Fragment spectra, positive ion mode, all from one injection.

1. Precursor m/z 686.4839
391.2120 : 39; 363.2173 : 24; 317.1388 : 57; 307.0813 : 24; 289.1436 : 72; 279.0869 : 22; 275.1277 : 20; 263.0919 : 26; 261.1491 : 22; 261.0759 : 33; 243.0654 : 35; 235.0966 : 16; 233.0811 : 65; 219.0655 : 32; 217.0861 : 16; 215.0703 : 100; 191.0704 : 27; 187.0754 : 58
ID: Ion formula probably C37H68NO10+. This scan alone may not settle the call. Confidence 0.71. Retention 437 s.
Peaks: 363.2173 C21H31O5+ | 317.1388 C18H21O5+ | 307.0813 C15H15O7+ | 289.1436 C17H21O4+ | 279.0869 C14H15O6+ | 275.1277 C16H19O4+ | 263.0919 C14H15O5+ | 261.1491 C16H21O3+ | 261.0759 C14H13O5+ | 243.0654 C14H11O4+ | 235.0966 C13H15O4+ | 233.0811 C13H13O4+ | 219.0655 C12H11O4+ | 217.0861 C13H13O3+ | 215.0703 C13H11O3+ | 191.0704 C11H11O3+ | 187.0754 C12H11O2+

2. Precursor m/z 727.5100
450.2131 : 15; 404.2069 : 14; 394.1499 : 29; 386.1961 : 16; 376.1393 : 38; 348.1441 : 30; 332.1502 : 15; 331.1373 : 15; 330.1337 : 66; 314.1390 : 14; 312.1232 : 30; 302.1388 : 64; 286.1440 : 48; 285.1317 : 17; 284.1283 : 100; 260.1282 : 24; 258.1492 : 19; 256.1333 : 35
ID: Formula candidates: C39H71N2O10+, score 0.52. Assuming C39H71N2O10+: assigned ions: 394.1499 C19H24NO8+, 386.1961 C22H28NO5+, 376.1393 C19H22NO7+, 348.1441 C18H22NO6+, 332.1502 C18H22NO5+, 330.1337 C18H20NO5+, 314.1390 C18H20NO4+, 312.1232 C18H18NO4+, 302.1388 C17H20NO4+, 286.1440 C17H20NO3+, 284.1283 C17H18NO3+, 260.1282 C15H18NO3+, 258.1492 C16H20NO2+, 256.1333 C16H18NO2+. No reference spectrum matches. Retention 430 s.

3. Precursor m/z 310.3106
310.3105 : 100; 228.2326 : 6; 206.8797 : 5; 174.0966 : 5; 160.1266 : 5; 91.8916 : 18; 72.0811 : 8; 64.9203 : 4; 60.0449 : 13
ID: Likely formula C20H39NO ([M+H]+, ion C20H40NO+). Retention 428 s.

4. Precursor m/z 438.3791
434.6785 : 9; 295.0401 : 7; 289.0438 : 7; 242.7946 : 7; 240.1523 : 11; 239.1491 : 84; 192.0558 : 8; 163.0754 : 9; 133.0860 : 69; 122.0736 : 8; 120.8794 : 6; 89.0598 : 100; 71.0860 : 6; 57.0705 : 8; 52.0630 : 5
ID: Likely formula C23H48O6 ([M+NH4]+, ion C23H52NO6+). Likely class: Organooxygen compounds. Confidence 0.87. Retention 419 s.
Structure candidates for C23H48O6 [M+NH4]+, most likely first: 2-[2-[2-[2-(2-tridecoxyethoxy)ethoxy]ethoxy]ethoxy]ethanol, CCCCCCCCCCCCCOCCOCCOCCOCCOCCO: 0.13 | CCCCCCCCCCCC(C)OCCOCCOCCOCCOCCO (in silico): 0.08 | CCCCCCCC(CCCCC)OCCOCCOCCOCCOCCO: 0.03 | other: 0.76
Peaks: 239.1491 C10H23O6+ | 71.0860 C5H11+ | 57.0705 C4H9+

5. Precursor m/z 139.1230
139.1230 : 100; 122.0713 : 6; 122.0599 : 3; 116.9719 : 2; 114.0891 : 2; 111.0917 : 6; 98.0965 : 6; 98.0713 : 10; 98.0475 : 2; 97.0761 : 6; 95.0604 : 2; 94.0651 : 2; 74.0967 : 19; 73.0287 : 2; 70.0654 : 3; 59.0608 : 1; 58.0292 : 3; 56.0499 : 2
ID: Ion formula probably C8H15N2+. Confidence 0.87. Retention 422 s.
Peaks: 139.1230 C8H15N2+ (precursor) | 111.0917 C6H11N2+ (loss of C2H4) | 98.0965 C6H12N+ (loss of C2H3N) | 97.0761 C5H9N2+ (loss of C3H6) | 95.0604 C5H7N2+ (loss of C3H8) | 94.0651 C6H8N+ (loss of C2H7N) | 74.0967 C4H12N+ (loss of C4H3N) | 70.0654 C4H8N+ (loss of C4H7N) | 59.0608 C2H7N2+ (loss of C6H8) | 56.0499 C3H6N+ (loss of C5H9N)

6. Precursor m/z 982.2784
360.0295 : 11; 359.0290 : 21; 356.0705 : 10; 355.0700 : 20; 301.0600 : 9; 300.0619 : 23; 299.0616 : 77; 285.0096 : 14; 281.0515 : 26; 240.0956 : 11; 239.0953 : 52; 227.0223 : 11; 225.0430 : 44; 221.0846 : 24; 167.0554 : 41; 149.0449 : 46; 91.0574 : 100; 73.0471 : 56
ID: Low-mass fragments fit 149.0449 C5H9O5+. No confident formula. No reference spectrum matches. Retention 438 s.

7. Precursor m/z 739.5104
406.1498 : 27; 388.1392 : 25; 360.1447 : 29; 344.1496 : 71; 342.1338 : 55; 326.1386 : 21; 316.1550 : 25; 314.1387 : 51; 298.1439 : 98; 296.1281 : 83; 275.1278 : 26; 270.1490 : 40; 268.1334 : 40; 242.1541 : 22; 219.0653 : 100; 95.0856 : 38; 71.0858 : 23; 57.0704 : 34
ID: Low-mass fragments fit 95.0856 C7H11+, 71.0858 C5H11+, 57.0704 C4H9+. No confident formula. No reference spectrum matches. Retention 435 s.

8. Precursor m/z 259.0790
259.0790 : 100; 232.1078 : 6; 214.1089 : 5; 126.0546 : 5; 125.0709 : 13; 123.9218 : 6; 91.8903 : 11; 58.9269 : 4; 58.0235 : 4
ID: Composition C9H16NaO7+; not identified further. This ion alone may not settle the call. Retention 434 s.

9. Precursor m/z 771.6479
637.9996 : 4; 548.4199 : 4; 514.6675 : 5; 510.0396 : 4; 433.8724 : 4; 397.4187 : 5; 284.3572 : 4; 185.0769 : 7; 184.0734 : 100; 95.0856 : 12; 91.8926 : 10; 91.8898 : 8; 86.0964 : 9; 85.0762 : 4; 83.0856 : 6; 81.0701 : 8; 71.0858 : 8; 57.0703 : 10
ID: Low-mass fragments fit 95.0856 C7H11+, 86.0964 C5H12N+, 83.0856 C6H11+, 81.0701 C6H9+, 71.0858 C5H11+, 57.0703 C4H9+. No confident formula. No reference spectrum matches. Retention 435 s.

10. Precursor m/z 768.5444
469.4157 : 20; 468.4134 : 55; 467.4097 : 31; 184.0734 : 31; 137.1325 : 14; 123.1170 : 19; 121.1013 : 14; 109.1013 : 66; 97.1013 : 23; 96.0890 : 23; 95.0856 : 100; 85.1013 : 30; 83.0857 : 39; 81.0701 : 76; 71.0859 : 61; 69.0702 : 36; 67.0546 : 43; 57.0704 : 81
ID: Low-mass fragments fit 137.1325 C10H17+, 123.1170 C9H15+, 121.1013 C9H13+, 109.1013 C8H13+, 97.1013 C7H13+, 95.0856 C7H11+, 85.1013 C6H13+, 83.0857 C6H11+, 81.0701 C6H9+, 71.0859 C5H11+, 69.0702 C5H9+, 67.0546 C5H7+. No confident formula. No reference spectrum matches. Retention 436 s.

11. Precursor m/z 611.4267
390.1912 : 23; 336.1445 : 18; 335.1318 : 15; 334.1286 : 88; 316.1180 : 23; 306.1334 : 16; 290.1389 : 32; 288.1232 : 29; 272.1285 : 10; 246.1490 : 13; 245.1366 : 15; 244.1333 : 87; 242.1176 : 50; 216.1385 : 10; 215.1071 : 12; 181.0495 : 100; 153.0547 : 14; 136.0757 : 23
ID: Low-mass fragments fit 153.0547 C8H9O3+, 136.0757 C8H10NO+. Possible markers: 136.0757 (tyrosine immonium). No confident formula. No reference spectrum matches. Retention 415 s.

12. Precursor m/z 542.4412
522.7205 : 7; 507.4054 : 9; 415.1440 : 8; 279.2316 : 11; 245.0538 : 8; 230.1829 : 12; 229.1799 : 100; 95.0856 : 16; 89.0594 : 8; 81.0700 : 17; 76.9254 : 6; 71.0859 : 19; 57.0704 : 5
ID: Likely formula C31H56O6 ([M+NH4]+, ion C31H60NO6+). Confidence 0.94. Retention 434 s.
Peaks: 507.4054 C31H55O5+ (loss of H2O + NH3) | 279.2316 C18H31O2+ | 229.1799 C13H25O3+ | 95.0856 C7H11+ | 81.0700 C6H9+ | 71.0859 C5H11+ | 57.0704 C4H9+

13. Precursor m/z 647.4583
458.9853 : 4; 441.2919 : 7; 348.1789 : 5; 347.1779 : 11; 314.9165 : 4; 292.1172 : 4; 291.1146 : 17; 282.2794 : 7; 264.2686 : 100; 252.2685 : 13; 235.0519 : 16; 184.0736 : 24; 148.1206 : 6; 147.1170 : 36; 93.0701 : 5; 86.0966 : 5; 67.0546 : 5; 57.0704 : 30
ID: Composition C42H64O3P+; not identified further. This scan alone may not settle the call. Some main peaks are unassigned, so the spectrum may be mixed. Retention 417 s.

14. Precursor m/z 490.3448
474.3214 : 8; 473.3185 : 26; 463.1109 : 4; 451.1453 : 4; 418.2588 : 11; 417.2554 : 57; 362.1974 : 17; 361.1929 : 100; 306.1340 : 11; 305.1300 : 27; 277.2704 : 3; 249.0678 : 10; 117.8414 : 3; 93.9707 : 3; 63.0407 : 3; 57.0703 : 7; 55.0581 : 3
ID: Ion formula probably C29H49NO3P+. Likely class: Benzene and substituted derivatives. This scan alone may not settle the call. Confidence 0.77. Retention 439 s.
Structure candidates for C29H45O3P [M+NH4]+, most likely first: bis(2,4-ditert-butylphenyl) methyl phosphite, COP(Oc1ccc(C(C)(C)C)cc1C(C)(C)C)Oc1ccc(C(C)(C)C)cc1C(C)(C)C: 0.29 | CC(C)(C)c1ccc(OP(C)(=O)Oc2ccc(C(C)(C)C)cc2C(C)(C)C)c(C(C)(C)C)c1: 0.08 | other: 0.63
Peaks: 473.3185 C29H46O3P+ (loss of NH3) | 417.2554 C25H38O3P+ (loss of C4H11N) | 361.1929 C21H30O3P+ | 305.1300 C17H22O3P+ | 249.0678 C13H14O3P+ | 57.0703 C4H9+

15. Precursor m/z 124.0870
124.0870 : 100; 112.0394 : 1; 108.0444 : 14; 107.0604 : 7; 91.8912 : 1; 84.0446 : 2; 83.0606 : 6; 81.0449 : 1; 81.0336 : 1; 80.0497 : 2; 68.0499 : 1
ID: Composition C6H10N3+; not identified further. Retention 419 s.

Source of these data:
Source: Homo sapiens
MS platform: Q Exactive
Study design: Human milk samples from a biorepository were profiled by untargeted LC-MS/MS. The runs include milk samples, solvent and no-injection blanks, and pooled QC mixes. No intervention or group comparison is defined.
Material: human milk
